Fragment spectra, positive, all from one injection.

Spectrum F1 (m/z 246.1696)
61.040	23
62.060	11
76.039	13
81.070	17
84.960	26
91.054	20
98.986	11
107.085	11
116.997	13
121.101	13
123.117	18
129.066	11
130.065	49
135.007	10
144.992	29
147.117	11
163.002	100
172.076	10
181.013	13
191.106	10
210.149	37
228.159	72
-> Ion formula probably C12H24NO4+. Retention 3.1 min.
Annotated peaks: 62.060: C2H8NO+ | 76.039: C2H6NO2+ | 81.070: C6H9+ | 91.054: C7H7+ | 107.085: C8H11+ | 121.101: C9H13+ | 123.117: C9H15+ | 130.065: C9H8N+ | 147.117: C11H15+ (CH9NO4 lost) | 210.149: C12H20NO2+ (2 H2O lost) | 228.159: C12H22NO3+ (H2O lost)

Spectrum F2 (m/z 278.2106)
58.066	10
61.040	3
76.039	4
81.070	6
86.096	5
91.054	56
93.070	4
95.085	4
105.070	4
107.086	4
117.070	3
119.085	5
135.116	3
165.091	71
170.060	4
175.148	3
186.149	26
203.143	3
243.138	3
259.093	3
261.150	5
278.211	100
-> Likely formula C17H28NO2 ([M]+, ion C17H28NO2+). Retention 3.1 min.
Candidates for C17H28NO2 [M]+, with the chance of each: C[N+](C)(CCCCCCCC(=O)O)Cc1ccccc1 (in silico) (0.20) | something else (0.80)
Annotated peaks: 58.066: C3H8N+ | 76.039: C2H6NO2+ | 81.070: C6H9+ | 86.096: C5H12N+ | 91.054: C7H7+ | 93.070: C7H9+ | 95.085: C7H11+ | 105.070: C8H9+ | 107.086: C8H11+ | 117.070: C9H9+ | 119.085: C9H11+ | 135.116: C10H15+ | 165.091: C10H13O2+ | 175.148: C13H19+ | 186.149: C10H20NO2+ (C7H8 lost) | 203.143: C14H19O+ (C3H9NO lost) | 278.211: C17H28NO2+ precursor

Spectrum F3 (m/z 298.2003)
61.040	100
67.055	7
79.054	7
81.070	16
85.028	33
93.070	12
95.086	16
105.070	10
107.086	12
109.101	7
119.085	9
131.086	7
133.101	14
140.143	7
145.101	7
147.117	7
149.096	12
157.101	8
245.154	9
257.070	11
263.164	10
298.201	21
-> Likely formula C16H24O4 ([M+NH4]+, ion C16H28NO4+). Retention 3.4 min.
Annotated peaks: 67.055: C5H7+ | 79.054: C6H7+ | 81.070: C6H9+ | 85.028: C4H5O2+ | 93.070: C7H9+ | 95.086: C7H11+ | 105.070: C8H9+ | 107.086: C8H11+ | 109.101: C8H13+ | 119.085: C9H11+ | 131.086: C10H11+ | 133.101: C10H13+ | 145.101: C11H13+ | 147.117: C11H15+ | 149.096: C10H13O+ | 157.101: C12H13+ | 245.154: C16H21O2+ (2 H2O + NH3 lost) | 263.164: C16H23O3+ (H2O + NH3 lost) | 298.201: C16H28NO4+ precursor

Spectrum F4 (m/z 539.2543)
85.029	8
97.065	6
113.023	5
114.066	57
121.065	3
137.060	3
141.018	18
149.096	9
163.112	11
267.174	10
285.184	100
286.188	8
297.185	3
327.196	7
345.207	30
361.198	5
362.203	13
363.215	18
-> By mass alone: 163.112 C11H15O+, 149.096 C10H13O+, 141.018 C6H5O4+, 114.066 C4H8N3O+, 113.023 C5H5O3+, 97.065 C6H9O+, 85.029 C4H5O2+. Retention 3.4 min.

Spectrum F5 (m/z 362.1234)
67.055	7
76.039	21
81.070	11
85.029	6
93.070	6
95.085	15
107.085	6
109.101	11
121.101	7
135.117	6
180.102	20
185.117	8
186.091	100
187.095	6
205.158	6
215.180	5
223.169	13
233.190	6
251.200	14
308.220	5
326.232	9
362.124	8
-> Ion formula probably C18H20NO7+. Retention 3.5 min.
Annotated peaks: 67.055: C5H7+ | 76.039: C2H6NO2+ | 81.070: C6H9+ | 85.029: C4H5O2+ | 93.070: C7H9+ | 95.085: C7H11+ | 107.085: C8H11+ | 109.101: C8H13+ | 121.101: C9H13+ | 135.117: C10H15+ | 180.102: C10H14NO2+ | 186.091: C12H12NO+ | 362.124: C18H20NO7+ precursor

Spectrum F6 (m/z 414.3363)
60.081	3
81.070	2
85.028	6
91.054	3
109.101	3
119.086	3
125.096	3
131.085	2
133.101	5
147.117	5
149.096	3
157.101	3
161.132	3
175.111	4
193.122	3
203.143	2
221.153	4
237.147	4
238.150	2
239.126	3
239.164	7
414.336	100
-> Ion formula probably C27H44NO2+. Another ion of the same compound would help confirm this. Retention 3.5 min.
Annotated peaks: 60.081: C3H10N+ | 81.070: C6H9+ | 85.028: C4H5O2+ | 91.054: C7H7+ | 109.101: C8H13+ | 119.086: C9H11+ | 125.096: C8H13O+ | 131.085: C10H11+ | 133.101: C10H13+ | 147.117: C11H15+ | 149.096: C10H13O+ | 157.101: C12H13+ | 161.132: C12H17+ | 175.111: C12H15O+ | 193.122: C12H17O2+ | 203.143: C14H19O+ | 221.153: C14H21O2+ | 414.336: C27H44NO2+ precursor

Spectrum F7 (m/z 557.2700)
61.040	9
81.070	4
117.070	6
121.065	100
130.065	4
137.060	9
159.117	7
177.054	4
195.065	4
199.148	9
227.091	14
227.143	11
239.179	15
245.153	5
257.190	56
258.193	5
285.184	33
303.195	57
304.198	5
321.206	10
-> Ranked ion formulas (unconfirmed): C26H41N2O11+ (100% of fragment height). By mass alone: 159.117 C12H15+, 121.065 C8H9O+, 117.070 C9H9+. Retention 3.6 min.

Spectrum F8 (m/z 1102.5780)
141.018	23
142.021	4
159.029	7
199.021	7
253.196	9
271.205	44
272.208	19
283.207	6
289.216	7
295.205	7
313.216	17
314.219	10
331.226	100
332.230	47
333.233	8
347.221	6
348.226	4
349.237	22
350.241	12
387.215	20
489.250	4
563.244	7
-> Likely formula C27H42O11 ([2M+NH4]+, ion C54H88NO22+). Another ion of the same compound would help confirm this. Retention 3.7 min.
Annotated peaks: 141.018: C6H5O4+ | 159.029: C6H7O5+ | 253.196: C19H25+ | 271.205: C19H27O+ | 283.207: C20H27O+ | 289.216: C19H29O2+ | 295.205: C21H27O+ | 313.216: C21H29O2+ | 331.226: C21H31O3+ | 347.221: C21H31O4+ | 349.237: C21H33O4+ | 387.215: C23H31O5+

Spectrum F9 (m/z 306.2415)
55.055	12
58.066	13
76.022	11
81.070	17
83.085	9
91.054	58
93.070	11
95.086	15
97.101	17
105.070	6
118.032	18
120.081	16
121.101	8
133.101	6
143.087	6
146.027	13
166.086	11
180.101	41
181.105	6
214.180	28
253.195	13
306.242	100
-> Ion formula probably C19H32NO2+. Retention 3.8 min.
Candidates for C19H28O2 [M+NH4]+, with the chance of each: Dehydroepiandrosterone, CC12CCC3C(CC=C4CC(O)CCC43C)C1CCC2=O (0.07) | androstanedione, CC12CCC3C(CCC4CC(=O)CCC43C)C1CCC2=O (0.05) | something else (0.88)
Annotated peaks: 55.055: C4H7+ | 58.066: C3H8N+ | 81.070: C6H9+ | 83.085: C6H11+ | 91.054: C7H7+ | 93.070: C7H9+ | 95.086: C7H11+ | 97.101: C7H13+ | 105.070: C8H9+ | 120.081: C8H10N+ | 121.101: C9H13+ | 133.101: C10H13+ | 166.086: C9H12NO2+ | 180.101: C10H14NO2+ | 214.180: C12H24NO2+ (C7H8 lost) | 253.195: C19H25+ (2 H2O + NH3 lost) | 306.242: C19H32NO2+ precursor

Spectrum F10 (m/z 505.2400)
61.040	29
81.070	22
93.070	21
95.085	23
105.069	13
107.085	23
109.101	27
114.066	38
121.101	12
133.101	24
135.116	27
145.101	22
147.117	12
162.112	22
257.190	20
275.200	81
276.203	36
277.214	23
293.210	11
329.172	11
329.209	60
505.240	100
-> Ion formula probably C25H38NaO9+. Retention 3.9 min.
Annotated peaks: 81.070: C6H9+ | 93.070: C7H9+ | 95.085: C7H11+ | 105.069: C8H9+ | 107.085: C8H11+ | 109.101: C8H13+ | 121.101: C9H13+ | 133.101: C10H13+ | 135.116: C10H15+ | 145.101: C11H13+ | 147.117: C11H15+ | 257.190: C18H25O+ | 275.200: C18H27O2+ | 277.214: C16H30NaO2+ | 293.210: C18H29O3+ | 329.172: C18H26NaO4+ | 329.209: C19H30NaO3+ | 505.240: C25H38NaO9+ precursor

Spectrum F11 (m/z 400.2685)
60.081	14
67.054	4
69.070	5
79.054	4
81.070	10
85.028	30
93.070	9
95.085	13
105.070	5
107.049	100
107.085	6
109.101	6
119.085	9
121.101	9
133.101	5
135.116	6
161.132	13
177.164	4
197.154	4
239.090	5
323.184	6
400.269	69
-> Likely formula C21H37NO6 ([M+H]+, ion C21H38NO6+). Retention 4.0 min.
Annotated peaks: 60.081: C3H10N+ | 69.070: C5H9+ | 81.070: C6H9+ | 85.028: C4H5O2+ | 93.070: C7H9+ | 95.085: C7H11+ | 105.070: C8H9+ | 107.049: C7H7O+ | 107.085: C8H11+ | 109.101: C8H13+ | 119.085: C9H11+ | 121.101: C9H13+ | 133.101: C10H13+ | 135.116: C10H15+ | 161.132: C12H17+ | 323.184: C18H27O5+ (C3H11NO lost) | 400.269: C21H38NO6+ precursor

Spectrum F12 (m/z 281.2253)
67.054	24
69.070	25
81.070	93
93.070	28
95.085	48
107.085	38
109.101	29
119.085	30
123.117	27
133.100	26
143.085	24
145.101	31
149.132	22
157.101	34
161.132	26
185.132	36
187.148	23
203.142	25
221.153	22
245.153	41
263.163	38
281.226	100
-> Ion formula probably C21H29+. Retention 4.0 min.
Annotated peaks: 67.054: C5H7+ | 69.070: C5H9+ | 81.070: C6H9+ | 93.070: C7H9+ | 95.085: C7H11+ | 107.085: C8H11+ | 109.101: C8H13+ | 119.085: C9H11+ | 123.117: C9H15+ | 133.100: C10H13+ | 143.085: C11H11+ | 145.101: C11H13+ | 149.132: C11H17+ | 157.101: C12H13+ | 161.132: C12H17+ | 185.132: C14H17+ (C7H12 lost) | 187.148: C14H19+ (C7H10 lost) | 281.226: C21H29+ precursor

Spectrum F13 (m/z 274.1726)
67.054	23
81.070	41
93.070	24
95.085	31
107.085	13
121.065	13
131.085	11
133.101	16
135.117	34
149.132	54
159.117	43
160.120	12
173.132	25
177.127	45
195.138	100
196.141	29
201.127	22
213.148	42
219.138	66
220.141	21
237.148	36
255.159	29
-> By mass alone: 67.054 C5H7+. Retention 4.2 min.

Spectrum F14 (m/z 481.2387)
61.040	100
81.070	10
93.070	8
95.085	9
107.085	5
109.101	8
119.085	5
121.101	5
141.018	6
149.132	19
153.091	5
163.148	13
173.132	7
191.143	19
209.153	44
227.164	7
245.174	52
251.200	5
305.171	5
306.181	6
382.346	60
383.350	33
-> By mass alone: 173.132 C13H17+, 163.148 C12H19+, 149.132 C11H17+, 141.018 C6H5O4+, 109.101 C8H13+, 95.085 C7H11+, 93.070 C7H9+, 81.070 C6H9+. Retention 4.3 min.

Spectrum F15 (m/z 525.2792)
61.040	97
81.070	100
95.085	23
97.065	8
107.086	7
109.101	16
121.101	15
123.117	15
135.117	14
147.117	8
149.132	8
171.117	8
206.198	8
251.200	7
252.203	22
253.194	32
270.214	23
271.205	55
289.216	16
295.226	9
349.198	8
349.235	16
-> By mass alone: 171.117 C13H15+, 149.132 C11H17+, 147.117 C11H15+, 135.117 C10H15+, 123.117 C9H15+, 121.101 C9H13+, 109.101 C8H13+, 107.086 C8H11+, 97.065 C6H9O+, 95.085 C7H11+, 81.070 C6H9+. Retention 4.4 min.

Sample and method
Source: Homo sapiens
MS platform: Q Exactive
Preparation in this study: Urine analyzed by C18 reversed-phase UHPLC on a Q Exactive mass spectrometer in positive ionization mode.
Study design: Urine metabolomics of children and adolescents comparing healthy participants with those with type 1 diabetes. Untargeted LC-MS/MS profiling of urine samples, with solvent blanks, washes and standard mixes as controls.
Sample: material: urine; method: C18 RP-UHPLC positive mode, Q Exactive; clinical group: type 1 diabetes
Study: SEED Grants - - Urine
